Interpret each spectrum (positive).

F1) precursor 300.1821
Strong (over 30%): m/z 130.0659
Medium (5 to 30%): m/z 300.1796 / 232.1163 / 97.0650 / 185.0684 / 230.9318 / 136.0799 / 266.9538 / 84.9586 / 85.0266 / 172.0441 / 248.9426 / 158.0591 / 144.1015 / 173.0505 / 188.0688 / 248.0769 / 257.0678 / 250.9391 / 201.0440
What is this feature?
Composition C15H26NO5+; not identified further. This scan alone may not settle the call. Eluted at 2.4 min.
Peak formulas, by exact mass: m/z 97.0650 C6H9O+; m/z 130.0659 C9H8N+; m/z 144.1015 C7H14NO2+; m/z 300.1796 C15H26NO5+ precursor

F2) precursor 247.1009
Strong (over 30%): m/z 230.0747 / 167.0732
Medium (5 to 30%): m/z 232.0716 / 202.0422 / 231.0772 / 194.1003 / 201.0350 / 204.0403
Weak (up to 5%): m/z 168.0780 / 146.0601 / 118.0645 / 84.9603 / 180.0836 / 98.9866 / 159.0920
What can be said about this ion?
[M+H]+ of C14H15ClN2; best candidate, uncertain: Didesmethylchlorpheniramine, NCCC(c1ccc(Cl)cc1)c1ccccn1. Eluted at 3.2 min.
Peak formulas, by exact mass: m/z 118.0645 C8H8N+; m/z 167.0732 C12H9N+•; m/z 202.0422 C12H9ClN+; m/z 230.0747 C14H13ClN+
Chance of each structure for C14H15ClN2 [M+H]+: Didesmethylchlorpheniramine, NCCC(c1ccc(Cl)cc1)c1ccccn1, p=0.52; something else, p=0.48

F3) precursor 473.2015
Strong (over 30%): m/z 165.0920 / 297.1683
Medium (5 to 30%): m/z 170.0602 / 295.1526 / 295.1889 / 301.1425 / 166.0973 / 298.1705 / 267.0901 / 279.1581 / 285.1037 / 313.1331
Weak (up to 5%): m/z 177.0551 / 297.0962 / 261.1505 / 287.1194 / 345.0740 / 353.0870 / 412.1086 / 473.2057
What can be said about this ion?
Precursor loses C6H8O6 to 297.1683. Fragments with one fitting formula: 165.0920 C10H13O2+. No formula scored well. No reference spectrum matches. Eluted at 3.4 min.

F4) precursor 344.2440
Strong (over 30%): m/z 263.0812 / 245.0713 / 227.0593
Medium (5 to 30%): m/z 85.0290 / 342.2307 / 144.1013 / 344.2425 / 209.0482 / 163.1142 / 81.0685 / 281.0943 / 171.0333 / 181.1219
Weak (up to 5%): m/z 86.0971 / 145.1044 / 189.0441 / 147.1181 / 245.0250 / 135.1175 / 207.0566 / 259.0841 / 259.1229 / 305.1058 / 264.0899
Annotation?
Tentative composition C18H34NO5+. This scan alone may not settle the call. Some main peaks are unassigned, so the spectrum may be mixed. Eluted at 3.5 min.

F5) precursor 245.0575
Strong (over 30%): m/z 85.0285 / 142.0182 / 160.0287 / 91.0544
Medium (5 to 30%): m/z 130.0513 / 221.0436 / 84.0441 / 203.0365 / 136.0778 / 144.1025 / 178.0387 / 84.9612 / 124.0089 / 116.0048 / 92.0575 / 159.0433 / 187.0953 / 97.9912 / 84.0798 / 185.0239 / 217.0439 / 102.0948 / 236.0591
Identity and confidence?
Fragments with one fitting formula: 91.0544 C7H7+, 85.0285 C4H5O2+, 84.0441 C4H6NO+. Commonly read as 91.0544 (benzyl or tropylium), 84.0441 (glutamate or glutamine fragment), though other structures fit. No formula scored well. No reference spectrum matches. Eluted at 2.0 min.

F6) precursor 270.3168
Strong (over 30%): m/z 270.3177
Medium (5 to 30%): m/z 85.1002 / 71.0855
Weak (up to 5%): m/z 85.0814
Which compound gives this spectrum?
Composition C18H40N+; not identified further. Eluted at 7.5 min.

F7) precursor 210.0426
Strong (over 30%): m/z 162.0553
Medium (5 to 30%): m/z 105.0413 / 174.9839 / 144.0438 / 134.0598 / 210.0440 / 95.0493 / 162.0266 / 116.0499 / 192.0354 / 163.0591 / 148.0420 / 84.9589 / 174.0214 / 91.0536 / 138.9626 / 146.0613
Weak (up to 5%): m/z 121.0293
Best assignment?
Fragments with one fitting formula: 116.0499 C8H6N+, 91.0536 C7H7+. No formula scored well. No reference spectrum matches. Eluted at 1.6 min.

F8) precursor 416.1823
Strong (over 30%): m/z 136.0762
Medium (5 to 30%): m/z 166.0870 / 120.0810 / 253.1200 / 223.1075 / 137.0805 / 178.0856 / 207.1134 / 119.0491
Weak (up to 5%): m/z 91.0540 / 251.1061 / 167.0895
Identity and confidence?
Likely Tyr-Ser-Phe, NC(Cc1ccc(O)cc1)C(=O)NC(CO)C(=O)NC(Cc1ccccc1)C(=O)O or a close isomer (C21H25N3O6, [M+H]+). Eluted at 2.7 min.
Peak formulas, by exact mass: m/z 91.0540 C7H7+; m/z 119.0491 C8H7O+; m/z 120.0810 C8H10N+; m/z 136.0762 C8H10NO+; m/z 166.0870 C9H12NO2+; m/z 178.0856 C10H12NO2+; m/z 207.1134 C11H15N2O2+; m/z 223.1075 C11H15N2O3+; m/z 251.1061 C17H15O2+; m/z 253.1200 C12H17N2O4+
Chance of each structure for C21H25N3O6 [M+H]+: Tyr-Ser-Phe, NC(Cc1ccc(O)cc1)C(=O)NC(CO)C(=O)NC(Cc1ccccc1)C(=O)O, p=0.71; something else, p=0.29

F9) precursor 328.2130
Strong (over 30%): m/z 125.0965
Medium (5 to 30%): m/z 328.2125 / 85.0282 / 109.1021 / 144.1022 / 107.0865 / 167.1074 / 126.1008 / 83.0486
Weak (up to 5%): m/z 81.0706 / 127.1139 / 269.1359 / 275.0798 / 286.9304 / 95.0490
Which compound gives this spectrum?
Tentative composition C17H30NO5+. Eluted at 3.8 min.
Peak formulas, by exact mass: m/z 81.0706 C6H9+; m/z 83.0486 C5H7O+; m/z 85.0282 C4H5O2+; m/z 107.0865 C8H11+; m/z 109.1021 C8H13+; m/z 125.0965 C8H13O+; m/z 144.1022 C7H14NO2+; m/z 167.1074 C10H15O2+; m/z 328.2125 C17H30NO5+ precursor

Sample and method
Sample origin: Homo sapiens
Instrument: impact
Sample metadata: material: Urine; clinical group: type 1 diabetes; method: C18 RP-UHPLC, positive mode, Bruker Maxis Impact
Project: SEED - Disease-associated microbial species, for disease diagnosis and preventionof Type I diabetes
Accession: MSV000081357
